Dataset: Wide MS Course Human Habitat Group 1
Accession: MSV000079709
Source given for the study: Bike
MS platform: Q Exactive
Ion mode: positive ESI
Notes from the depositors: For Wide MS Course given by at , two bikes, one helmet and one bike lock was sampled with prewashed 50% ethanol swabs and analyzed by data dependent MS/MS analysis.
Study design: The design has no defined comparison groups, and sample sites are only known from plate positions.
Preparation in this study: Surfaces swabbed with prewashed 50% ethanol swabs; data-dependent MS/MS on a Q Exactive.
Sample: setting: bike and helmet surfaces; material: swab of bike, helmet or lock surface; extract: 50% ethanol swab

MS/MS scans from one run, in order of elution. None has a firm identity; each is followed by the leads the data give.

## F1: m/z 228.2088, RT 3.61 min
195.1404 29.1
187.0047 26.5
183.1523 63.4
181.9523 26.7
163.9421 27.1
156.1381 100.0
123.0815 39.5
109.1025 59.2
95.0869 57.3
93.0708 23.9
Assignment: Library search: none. No formula scored well. Mass differences fit C2H7N to 183.1523.

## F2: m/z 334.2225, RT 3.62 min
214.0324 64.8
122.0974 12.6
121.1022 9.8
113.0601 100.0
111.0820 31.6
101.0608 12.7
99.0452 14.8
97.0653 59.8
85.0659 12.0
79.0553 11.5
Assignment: Tentative composition C16H32NO6+. The call may need more than this one scan.
Peaks: 121.1022 C9H13+; 113.0601 C6H9O2+; 101.0608 C5H9O2+; 99.0452 C5H7O2+; 97.0653 C6H9O+; 85.0659 C5H9O+; 79.0553 C6H7+

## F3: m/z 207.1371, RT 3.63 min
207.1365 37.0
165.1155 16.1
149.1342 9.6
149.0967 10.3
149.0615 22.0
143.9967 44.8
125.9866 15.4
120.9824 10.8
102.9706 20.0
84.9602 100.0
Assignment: Tentative composition C13H19O2+. The call may need more than this one scan. Much of the strong signal is not assigned to this ion.

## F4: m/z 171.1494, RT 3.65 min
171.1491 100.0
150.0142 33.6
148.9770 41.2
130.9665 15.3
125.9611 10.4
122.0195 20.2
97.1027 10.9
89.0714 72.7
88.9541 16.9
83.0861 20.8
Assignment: C9H19N2O+; most likely C9H18N2O as [M+H]+. No structure assigned.

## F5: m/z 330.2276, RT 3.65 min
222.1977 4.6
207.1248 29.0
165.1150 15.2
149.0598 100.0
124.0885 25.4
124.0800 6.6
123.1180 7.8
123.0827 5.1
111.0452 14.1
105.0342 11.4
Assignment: C17H32NO5+; most likely C17H28O5 as [M+NH4]+. No structure assigned. A better scan would help confirm this.
Peaks: 165.1150 C10H15NO+•; 149.0598 C9H9O2+; 123.1180 C9H15+; 111.0452 C6H7O2+; 105.0342 C7H5O+

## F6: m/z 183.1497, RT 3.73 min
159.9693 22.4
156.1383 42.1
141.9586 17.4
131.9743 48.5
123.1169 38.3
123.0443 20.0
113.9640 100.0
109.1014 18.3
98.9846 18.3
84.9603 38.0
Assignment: C10H19N2O+; most likely C10H18N2O as [M+H]+. No structure assigned. Much of the strong signal is not assigned to this ion.

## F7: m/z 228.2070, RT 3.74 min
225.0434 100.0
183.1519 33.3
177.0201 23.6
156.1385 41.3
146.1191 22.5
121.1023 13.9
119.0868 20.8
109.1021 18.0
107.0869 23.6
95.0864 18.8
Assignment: Tentative composition C12H26N3O+. The call may need more than this one scan.

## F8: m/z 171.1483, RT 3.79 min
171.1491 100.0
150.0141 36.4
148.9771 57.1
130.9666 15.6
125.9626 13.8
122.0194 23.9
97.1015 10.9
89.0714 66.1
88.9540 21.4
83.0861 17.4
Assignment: Tentative composition C9H19N2O+.

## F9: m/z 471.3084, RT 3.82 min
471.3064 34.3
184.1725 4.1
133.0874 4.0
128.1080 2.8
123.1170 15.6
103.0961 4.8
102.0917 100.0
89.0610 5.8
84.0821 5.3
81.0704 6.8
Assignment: Tentative composition C24H43N2O7+.
Peaks: 471.3064 C24H43N2O7+ (precursor); 123.1170 C9H15+; 102.0917 C5H12NO+; 81.0704 C6H9+

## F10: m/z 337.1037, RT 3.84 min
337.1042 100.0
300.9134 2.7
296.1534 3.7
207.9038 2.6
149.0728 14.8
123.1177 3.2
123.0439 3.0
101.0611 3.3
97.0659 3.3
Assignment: Tentative composition C18H18NaO5+. Another ion of the same compound would help confirm this.

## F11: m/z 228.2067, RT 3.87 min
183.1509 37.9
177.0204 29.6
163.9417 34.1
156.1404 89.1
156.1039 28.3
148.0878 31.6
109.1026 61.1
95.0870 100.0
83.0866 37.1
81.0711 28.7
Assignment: Tentative composition C12H26N3O+. The call may need more than this one scan.

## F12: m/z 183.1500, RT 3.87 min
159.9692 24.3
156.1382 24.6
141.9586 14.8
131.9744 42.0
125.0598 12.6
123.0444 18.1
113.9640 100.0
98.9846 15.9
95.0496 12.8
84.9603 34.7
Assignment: Tentative composition C10H19N2O+. A better scan would help confirm this. Much of the strong signal is not assigned to this ion.

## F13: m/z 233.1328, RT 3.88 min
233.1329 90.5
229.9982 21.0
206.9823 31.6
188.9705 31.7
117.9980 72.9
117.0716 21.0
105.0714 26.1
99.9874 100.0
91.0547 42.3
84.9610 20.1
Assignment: The ion is C18H17+. A better scan would help confirm this. Much of the strong signal is not assigned to this ion.

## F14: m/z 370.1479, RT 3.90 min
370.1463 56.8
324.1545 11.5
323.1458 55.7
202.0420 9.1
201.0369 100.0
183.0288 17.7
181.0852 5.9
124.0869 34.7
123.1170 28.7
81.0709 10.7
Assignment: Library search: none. No formula scored well. Small ions: 124.0869 C6H10N3+, 123.1170 C9H15+.

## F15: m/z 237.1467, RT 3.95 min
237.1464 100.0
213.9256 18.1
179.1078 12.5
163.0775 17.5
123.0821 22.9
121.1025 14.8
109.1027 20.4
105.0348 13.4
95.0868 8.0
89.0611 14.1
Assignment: Tentative composition C12H22NaO3+. A better scan would help confirm this.
